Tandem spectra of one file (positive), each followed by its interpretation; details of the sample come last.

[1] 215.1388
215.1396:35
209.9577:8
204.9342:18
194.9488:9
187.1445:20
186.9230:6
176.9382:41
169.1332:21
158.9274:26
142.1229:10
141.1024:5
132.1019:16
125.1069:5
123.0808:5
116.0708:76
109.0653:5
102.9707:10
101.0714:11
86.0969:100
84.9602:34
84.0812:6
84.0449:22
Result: C10H19N2O3+; most likely C10H18N2O3 as [M+H]+. No structure assigned. Class: Carboxylic acids and derivatives. Confidence 0.89. Retention time: 127 s.
Peaks: 84.0449 = C4H6NO+ (loss of C6H13NO2); 84.0812 = C5H10N+ (loss of C5H9NO3); 86.0969 = C5H12N+ (loss of C5H7NO3); 101.0714 = C4H9N2O+ (loss of C6H10O2); 109.0653 = C7H9O+ (loss of C3H10N2O2); 116.0708 = C5H10NO2+ (loss of C5H9NO); 123.0808 = C8H11O+ (loss of C2H8N2O2); 125.1069 = C7H13N2+ (loss of C3H6O3); 132.1019 = C6H14NO2+ (loss of C4H5NO); 141.1024 = C7H13N2O+ (loss of C3H6O2); 142.1229 = C8H16NO+ (loss of C2H3NO2); 169.1332 = C9H17N2O+ (loss of CH2O2); 187.1445 = C9H19N2O2+ (loss of CO); 215.1396 = precursor

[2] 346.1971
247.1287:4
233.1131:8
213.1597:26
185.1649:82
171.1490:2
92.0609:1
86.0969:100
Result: C15H28N3O6+; most likely C15H27N3O6 as [M+H]+. No structure assigned. Class: Polypeptides. Confidence 1.00. Retention time: 115 s.
Peaks: 86.0969 = C5H12N+; 185.1649 = C10H21N2O+ (loss of C5H7NO5); 213.1597 = C11H21N2O2+ (loss of C4H7NO4); 233.1131 = C9H17N2O5+ (loss of C6H11NO); 247.1287 = C10H19N2O5+ (loss of C5H9NO)
Structure candidates for C15H27N3O6 [M+H]+, most likely first: 30% Leu-Val-Asp, CC(C)CC(N)C(=O)NC(C(=O)NC(CC(=O)O)C(=O)O)C(C)C; 10% Ile-Val-Asp, CCC(C)C(N)C(=O)NC(C(=O)NC(CC(=O)O)C(=O)O)C(C)C; 60% other

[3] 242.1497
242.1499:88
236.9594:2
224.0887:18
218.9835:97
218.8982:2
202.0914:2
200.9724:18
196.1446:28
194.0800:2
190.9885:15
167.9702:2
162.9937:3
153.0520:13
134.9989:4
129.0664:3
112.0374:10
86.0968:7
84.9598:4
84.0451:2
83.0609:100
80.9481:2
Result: Composition C11H20N3O3+; not identified further. Another ion of the same compound would help confirm this. Retention time: 117 s.

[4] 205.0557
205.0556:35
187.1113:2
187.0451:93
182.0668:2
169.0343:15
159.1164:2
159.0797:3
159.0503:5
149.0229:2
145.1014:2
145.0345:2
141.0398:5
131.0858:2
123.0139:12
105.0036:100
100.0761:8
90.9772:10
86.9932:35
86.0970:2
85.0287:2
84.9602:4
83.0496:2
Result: Losses from the precursor: H2O to 187.0451, 2 H2O to 169.0343. Retention time: 108 s.

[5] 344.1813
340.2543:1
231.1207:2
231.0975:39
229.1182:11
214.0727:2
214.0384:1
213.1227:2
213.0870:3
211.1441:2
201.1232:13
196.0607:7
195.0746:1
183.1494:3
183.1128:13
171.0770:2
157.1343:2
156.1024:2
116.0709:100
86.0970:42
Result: [M+H]+ of C15H25N3O6; a weak lead is Leu-Asp-Pro, CC(C)CC(N)C(=O)NC(CC(=O)O)C(=O)N1CCCC1C(=O)O or something close to it. Class: Polypeptides. Confidence 0.52. Retention time: 146 s.
Peaks: 86.0970 = C5H12N+; 116.0709 = C5H10NO2+; 183.1128 = C9H15N2O2+ (loss of C6H11NO4); 196.0607 = C9H10NO4+ (loss of C6H16N2O2); 201.1232 = C9H17N2O3+ (loss of C6H9NO3); 229.1182 = C10H17N2O4+ (loss of C5H9NO2); 231.0975 = C9H15N2O5+ (loss of C6H11NO)
Structure candidates for C15H25N3O6 [M+H]+, most likely first: 18% Ile-Asp-Pro, CCC(C)C(N)C(=O)NC(CC(=O)O)C(=O)N1CCCC1C(=O)O; 17% Leu-Asp-Pro, CC(C)CC(N)C(=O)NC(CC(=O)O)C(=O)N1CCCC1C(=O)O; 65% other

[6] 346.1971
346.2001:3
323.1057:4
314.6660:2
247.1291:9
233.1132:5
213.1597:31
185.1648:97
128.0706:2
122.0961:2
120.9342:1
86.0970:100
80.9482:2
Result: C15H28N3O6+; most likely C15H27N3O6 as [M+H]+. No structure assigned. Confidence 1.00. Retention time: 136 s.
Peaks: 86.0970 = C5H12N+; 185.1648 = C10H21N2O+ (loss of C5H7NO5); 213.1597 = C11H21N2O2+ (loss of C4H7NO4); 233.1132 = C9H17N2O5+ (loss of C6H11NO); 247.1291 = C10H19N2O5+ (loss of C5H9NO); 346.2001 = precursor
Structure candidates for C15H27N3O6 [M+H]+, most likely first: 30% Leu-Val-Asp, CC(C)CC(N)C(=O)NC(C(=O)NC(CC(=O)O)C(=O)O)C(C)C; 10% Ile-Val-Asp, CCC(C)C(N)C(=O)NC(C(=O)NC(CC(=O)O)C(=O)O)C(C)C; 60% other

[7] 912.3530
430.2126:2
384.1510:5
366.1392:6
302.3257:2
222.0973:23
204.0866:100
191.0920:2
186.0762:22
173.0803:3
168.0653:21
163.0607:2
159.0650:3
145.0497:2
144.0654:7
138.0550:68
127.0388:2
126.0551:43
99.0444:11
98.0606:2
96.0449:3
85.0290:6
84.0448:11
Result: Tentative composition C35H62NO26+. Confidence 0.58. Retention time: 150 s.
Peaks: 84.0448 = C4H6NO+; 85.0290 = C4H5O2+; 99.0444 = C5H7O2+; 126.0551 = C6H8NO2+; 138.0550 = C7H8NO2+; 144.0654 = C6H10NO3+; 168.0653 = C8H10NO3+; 186.0762 = C8H12NO4+; 204.0866 = C8H14NO5+; 222.0973 = C8H16NO6+; 366.1392 = C14H24NO10+; 384.1510 = C14H26NO11+
Structure candidates for C35H61NO26 [M+H]+, most likely first: 30% CC(=O)NC1C(OC2C(O)C(CO)OC(OC3C(CO)OC(OC4C(CO)OC(OC(C)C)C(O)C4O)C(O)C3O)C2O)OC(CO)C(O)C1OC1OC(CO)C(O)C(O)C1O; 10% CCCOC1OC(CO)C(OC2OC(CO)C(OC3OC(CO)C(O)C(OC4OC(CO)C(O)C(OC5OC(CO)C(O)C(O)C5O)C4NC(C)=O)C3O)C(O)C2O)C(O)C1O; 60% other

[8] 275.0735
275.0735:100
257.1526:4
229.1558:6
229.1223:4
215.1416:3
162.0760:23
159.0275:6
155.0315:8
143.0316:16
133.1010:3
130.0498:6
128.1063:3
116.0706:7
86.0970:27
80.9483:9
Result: Losses from the precursor: C5H8O4 to 143.0316. Low-mass fragments fit 133.1010 C10H13+, 130.0498 C5H8NO3+, 116.0706 C5H10NO2+. Retention time: 142 s.

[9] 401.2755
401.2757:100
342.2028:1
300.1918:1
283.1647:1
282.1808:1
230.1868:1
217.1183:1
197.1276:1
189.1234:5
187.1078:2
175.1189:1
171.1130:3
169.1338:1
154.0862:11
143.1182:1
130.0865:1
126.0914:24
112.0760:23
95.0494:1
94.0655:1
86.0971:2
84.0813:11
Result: Tentative composition C19H37N4O5+. The call may need more than this one scan. Confidence 0.62. Retention time: 131 s.
Peaks: 84.0813 = C5H10N+; 86.0971 = C5H12N+; 112.0760 = C6H10NO+; 126.0914 = C7H12NO+; 143.1182 = C7H15N2O+; 154.0862 = C8H12NO2+; 171.1130 = C8H15N2O2+; 175.1189 = C6H15N4O2+; 187.1078 = C8H15N2O3+; 189.1234 = C8H17N2O3+; 230.1868 = C11H24N3O2+ (loss of C8H13NO3); 282.1808 = C14H24N3O3+ (loss of C5H13NO2); 283.1647 = C14H23N2O4+ (loss of C5H14N2O); 300.1918 = C14H26N3O4+ (loss of C5H11NO); 342.2028 = C16H28N3O5+ (loss of C3H9N); 401.2757 = precursor

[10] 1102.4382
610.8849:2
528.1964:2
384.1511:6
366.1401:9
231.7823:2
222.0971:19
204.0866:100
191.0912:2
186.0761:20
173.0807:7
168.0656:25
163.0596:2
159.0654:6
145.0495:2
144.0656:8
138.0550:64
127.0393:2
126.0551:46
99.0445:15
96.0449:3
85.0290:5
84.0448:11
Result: Low-mass fragments fit 168.0656 C8H10NO3+, 159.0654 C7H11O4+, 144.0656 C6H10NO3+, 138.0550 C7H8NO2+, 126.0551 C6H8NO2+, 99.0445 C5H7O2+, 84.0448 C4H6NO+. Retention time: 148 s.

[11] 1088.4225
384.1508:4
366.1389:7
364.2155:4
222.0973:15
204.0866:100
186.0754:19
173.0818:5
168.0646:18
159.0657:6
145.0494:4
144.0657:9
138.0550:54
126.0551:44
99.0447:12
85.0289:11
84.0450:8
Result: Low-mass fragments fit 159.0657 C7H11O4+, 144.0657 C6H10NO3+, 138.0550 C7H8NO2+, 126.0551 C6H8NO2+, 85.0289 C4H5O2+, 84.0450 C4H6NO+. Retention time: 151 s.

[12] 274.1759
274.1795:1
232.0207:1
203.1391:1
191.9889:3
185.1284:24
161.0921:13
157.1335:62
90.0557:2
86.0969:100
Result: C12H24N3O4+; most likely C12H23N3O4 as [M+H]+. No structure assigned. Class: Polypeptides. Confidence 0.99. Retention time: 111 s.
Peaks: 86.0969 = C5H12N+ (loss of C7H12N2O4); 157.1335 = C8H17N2O+ (loss of C4H7NO3); 161.0921 = C6H13N2O3+ (loss of C6H11NO); 185.1284 = C9H17N2O2+ (loss of C3H7NO2); 274.1795 = precursor
Structure candidates for C12H23N3O4 [M+H]+, most likely first: 13% Ile-Ala-Ala, CCC(C)C(N)C(=O)NC(C)C(=O)NC(C)C(=O)O; 7% Leu-Ala-Ala, CC(C)CC(N)C(=O)NC(C)C(=O)NC(C)C(=O)O; 5% Ala-Ile-Ala, CCC(C)C(NC(=O)C(C)N)C(=O)NC(C)C(=O)O; 3% Ala-Leu-Ala, CC(C)CC(NC(=O)C(C)N)C(=O)NC(C)C(=O)O; 72% other

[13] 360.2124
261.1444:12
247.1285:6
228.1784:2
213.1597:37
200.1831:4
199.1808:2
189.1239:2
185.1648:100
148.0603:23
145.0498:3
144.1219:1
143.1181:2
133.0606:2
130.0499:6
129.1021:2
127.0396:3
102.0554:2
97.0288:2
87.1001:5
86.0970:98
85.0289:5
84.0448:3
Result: [M+H]+ of C16H29N3O6; a weak lead is Ile-Val-Glu, CCC(C)C(N)C(=O)NC(C(=O)NC(CCC(=O)O)C(=O)O)C(C)C or something close to it. Confidence 0.52. Retention time: 148 s.
Peaks: 85.0289 = C4H5O2+; 86.0970 = C5H12N+; 130.0499 = C5H8NO3+; 148.0603 = C5H10NO4+; 185.1648 = C10H21N2O+ (loss of C6H9NO5); 213.1597 = C11H21N2O2+ (loss of C5H9NO4); 247.1285 = C10H19N2O5+ (loss of C6H11NO); 261.1444 = C11H21N2O5+ (loss of C5H9NO)
Structure candidates for C16H29N3O6 [M+H]+, most likely first: 18% Leu-Val-Glu, CC(C)CC(N)C(=O)NC(C(=O)NC(CCC(=O)O)C(=O)O)C(C)C; 9% Ile-Val-Glu, CCC(C)C(N)C(=O)NC(C(=O)NC(CCC(=O)O)C(=O)O)C(C)C; 4% Val-Leu-Glu, CC(C)CC(NC(=O)C(N)C(C)C)C(=O)NC(CCC(=O)O)C(=O)O; 69% other

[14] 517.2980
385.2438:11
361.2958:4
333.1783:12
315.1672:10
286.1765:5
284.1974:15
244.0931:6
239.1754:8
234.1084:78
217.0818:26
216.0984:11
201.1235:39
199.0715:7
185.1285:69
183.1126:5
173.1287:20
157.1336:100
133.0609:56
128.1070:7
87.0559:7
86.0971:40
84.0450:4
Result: Tentative composition C22H41N6O8+. Confidence 0.82. Retention time: 155 s.
Peaks: 84.0450 = C4H6NO+; 86.0971 = C5H12N+; 87.0559 = C3H7N2O+; 128.1070 = C7H14NO+; 133.0609 = C4H9N2O3+; 157.1336 = C8H17N2O+; 173.1287 = C8H17N2O2+; 183.1126 = C9H15N2O2+; 185.1285 = C9H17N2O2+; 199.0715 = C8H11N2O4+; 201.1235 = C9H17N2O3+; 216.0984 = C8H14N3O4+; 217.0818 = C8H13N2O5+; 234.1084 = C8H16N3O5+; 239.1754 = C13H23N2O2+; 244.0931 = C9H14N3O5+; 284.1974 = C14H26N3O3+; 286.1765 = C13H24N3O4+; 315.1672 = C13H23N4O5+; 385.2438 = C18H33N4O5+ (loss of C4H8N2O3)

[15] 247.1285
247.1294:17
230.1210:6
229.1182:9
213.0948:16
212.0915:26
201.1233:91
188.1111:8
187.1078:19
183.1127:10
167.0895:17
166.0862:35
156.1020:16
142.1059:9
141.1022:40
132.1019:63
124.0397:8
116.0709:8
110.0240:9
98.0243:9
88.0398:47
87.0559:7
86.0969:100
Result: C10H19N2O5+; most likely C10H18N2O5 as [M+H]+. No structure assigned. Class: Carboxylic acids and derivatives. Confidence 0.96. Retention time: 112 s.
Peaks: 86.0969 = C5H12N+ (loss of C5H7NO5); 87.0559 = C3H7N2O+ (loss of C7H12O4); 88.0398 = C3H6NO2+ (loss of C7H13NO3); 98.0243 = C4H4NO2+ (loss of C6H15NO3); 110.0240 = C5H4NO2+ (loss of C5H15NO3); 116.0709 = C5H10NO2+ (loss of C5H9NO3); 124.0397 = C6H6NO2+ (loss of C4H13NO3); 132.1019 = C6H14NO2+ (loss of C4H5NO3); 141.1022 = C7H13N2O+ (loss of C3H6O4); 156.1020 = C8H14NO2+ (loss of C2H5NO3); 166.0862 = C9H12NO2+ (loss of CH7NO3); 183.1127 = C9H15N2O2+ (loss of CH2O2 + H2O); 187.1078 = C8H15N2O3+ (loss of C2H4O2); 201.1233 = C9H17N2O3+ (loss of CH2O2); 212.0915 = C10H14NO4+ (loss of H2O + NH3); 229.1182 = C10H17N2O4+ (loss of H2O); 247.1294 = precursor
Structure candidates for C10H18N2O5 [M+H]+, most likely first: 30% aspartylleucine, CC(C)CC(NC(=O)C(N)CC(=O)O)C(=O)O; 23% Asp-Ile, CCC(C)C(NC(=O)C(N)CC(=O)O)C(=O)O; 47% other

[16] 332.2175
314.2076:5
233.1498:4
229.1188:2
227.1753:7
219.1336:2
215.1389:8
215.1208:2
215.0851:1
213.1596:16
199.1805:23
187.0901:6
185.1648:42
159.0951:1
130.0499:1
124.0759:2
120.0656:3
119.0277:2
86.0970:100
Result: [M+H]+ of C15H29N3O5; a weak lead is Leu-Val-Thr, CC(C)CC(N)C(=O)NC(C(=O)NC(C(=O)O)C(C)O)C(C)C or something close to it. Class: Polypeptides. Confidence 0.50. Retention time: 148 s.
Peaks: 86.0970 = C5H12N+; 185.1648 = C10H21N2O+ (loss of C5H9NO4); 199.1805 = C11H23N2O+ (loss of C4H7NO4); 213.1596 = C11H21N2O2+ (loss of C4H9NO3); 215.1389 = C10H19N2O3+ (loss of C5H11NO2); 227.1753 = C12H23N2O2+ (loss of C3H7NO3); 233.1498 = C10H21N2O4+ (loss of C5H9NO); 314.2076 = C15H28N3O4+ (loss of H2O)
Structure candidates for C15H29N3O5 [M+H]+, most likely first: 9% Leu-Val-Thr, CC(C)CC(N)C(=O)NC(C(=O)NC(C(=O)O)C(C)O)C(C)C; 5% Val-Leu-Thr, CC(C)CC(NC(=O)C(N)C(C)C)C(=O)NC(C(=O)O)C(C)O; 4% Ile-Val-Thr, CCC(C)C(N)C(=O)NC(C(=O)NC(C(=O)O)C(C)O)C(C)C; 82% other

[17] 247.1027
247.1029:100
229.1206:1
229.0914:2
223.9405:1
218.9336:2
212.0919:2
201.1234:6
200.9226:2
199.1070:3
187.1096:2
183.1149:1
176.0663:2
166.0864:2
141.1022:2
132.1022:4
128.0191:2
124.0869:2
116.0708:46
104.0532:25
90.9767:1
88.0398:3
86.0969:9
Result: Low-mass fragments fit 116.0708 C5H10NO2+, 88.0398 C3H6NO2+. Retention time: 122 s.

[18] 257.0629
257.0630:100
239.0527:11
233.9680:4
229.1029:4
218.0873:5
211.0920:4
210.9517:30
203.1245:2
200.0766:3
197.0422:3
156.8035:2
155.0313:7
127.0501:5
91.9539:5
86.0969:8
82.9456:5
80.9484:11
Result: Losses from the precursor: H2O to 239.0527. Low-mass fragments fit 127.0501 C5H7N2O2+. Retention time: 128 s.

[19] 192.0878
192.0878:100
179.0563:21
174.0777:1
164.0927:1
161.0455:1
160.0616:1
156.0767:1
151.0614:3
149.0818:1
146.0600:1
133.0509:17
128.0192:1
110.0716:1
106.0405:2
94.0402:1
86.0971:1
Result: C8H10N5O+; most likely C8H9N5O as [M+H]+. No structure assigned. Retention time: 131 s.

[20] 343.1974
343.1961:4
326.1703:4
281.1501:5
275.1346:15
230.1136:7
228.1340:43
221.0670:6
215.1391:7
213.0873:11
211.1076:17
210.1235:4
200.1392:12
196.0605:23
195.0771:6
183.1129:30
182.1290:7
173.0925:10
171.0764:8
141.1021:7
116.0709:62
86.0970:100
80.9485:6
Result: [M+H]+ of C15H26N4O5; a weak lead is Leu-Asn-Pro, CC(C)CC(N)C(=O)NC(CC(N)=O)C(=O)N1CCCC1C(=O)O or something close to it. Class: Polypeptides. Confidence 0.53. Retention time: 136 s.
Peaks: 86.0970 = C5H12N+; 116.0709 = C5H10NO2+; 141.1021 = C7H13N2O+; 171.0764 = C7H11N2O3+ (loss of C8H16N2O2); 173.0925 = C7H13N2O3+ (loss of C8H14N2O2); 182.1290 = C9H16N3O+ (loss of C6H11NO4); 183.1129 = C9H15N2O2+ (loss of C6H12N2O3); 195.0771 = C9H11N2O3+ (loss of C6H16N2O2); 196.0605 = C9H10NO4+ (loss of C6H17N3O); 200.1392 = C9H18N3O2+ (loss of C6H9NO3); 210.1235 = C10H16N3O2+ (loss of C5H11NO3); 211.1076 = C10H15N2O3+ (loss of C5H12N2O2); 213.0873 = C9H13N2O4+ (loss of C6H14N2O); 215.1391 = C10H19N2O3+ (loss of C5H8N2O2); 228.1340 = C10H18N3O3+ (loss of C5H9NO2); 230.1136 = C9H16N3O4+ (loss of C6H11NO); 275.1346 = C10H19N4O5+ (loss of C5H8); 281.1501 = C14H21N2O4+ (loss of CH6N2O); 343.1961 = precursor
Structure candidates for C15H26N4O5 [M+H]+, most likely first: 53% Leu-Asn-Pro, CC(C)CC(N)C(=O)NC(CC(N)=O)C(=O)N1CCCC1C(=O)O; 8% Ile-Asn-Pro, CCC(C)C(N)C(=O)NC(CC(N)=O)C(=O)N1CCCC1C(=O)O; 39% other

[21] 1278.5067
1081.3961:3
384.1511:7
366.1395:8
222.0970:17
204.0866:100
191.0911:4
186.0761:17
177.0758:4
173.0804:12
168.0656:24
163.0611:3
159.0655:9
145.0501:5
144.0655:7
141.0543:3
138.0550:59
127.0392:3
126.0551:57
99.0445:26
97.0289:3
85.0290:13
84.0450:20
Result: Low-mass fragments fit 168.0656 C8H10NO3+, 159.0655 C7H11O4+, 145.0501 C6H9O4+, 144.0655 C6H10NO3+, 138.0550 C7H8NO2+, 126.0551 C6H8NO2+, 99.0445 C5H7O2+, 85.0290 C4H5O2+, 84.0450 C4H6NO+. Commonly read as 84.0450 (glutamate or glutamine fragment), though other structures fit. Retention time: 149 s.

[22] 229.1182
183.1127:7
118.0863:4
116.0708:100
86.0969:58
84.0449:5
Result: C10H17N2O4+; most likely C10H16N2O4 as [M+H]+. No structure assigned. Class: Carboxylic acids and derivatives. Confidence 0.88. Retention time: 154 s.
Peaks: 84.0449 = C4H6NO+ (loss of C6H11NO3); 86.0969 = C5H12N+ (loss of C5H5NO4); 116.0708 = C5H10NO2+ (loss of C5H7NO2); 183.1127 = C9H15N2O2+ (loss of CH2O2)
Structure candidates for C10H16N2O4 [M+H]+, most likely first: 24% Pyroglutamylvaline, CC(C)C(NC(=O)C1CCC(=O)N1)C(=O)O; 3% Hydroxyprolyl-Proline, O=C(O)C1CCCN1C(=O)C1CC(O)CN1; 3% CC(C)C(N)C(=O)N1C(=O)CCC1C(=O)O; 70% other

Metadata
Source given for the study: environmental samples
MS platform: Q Exactive
Preparation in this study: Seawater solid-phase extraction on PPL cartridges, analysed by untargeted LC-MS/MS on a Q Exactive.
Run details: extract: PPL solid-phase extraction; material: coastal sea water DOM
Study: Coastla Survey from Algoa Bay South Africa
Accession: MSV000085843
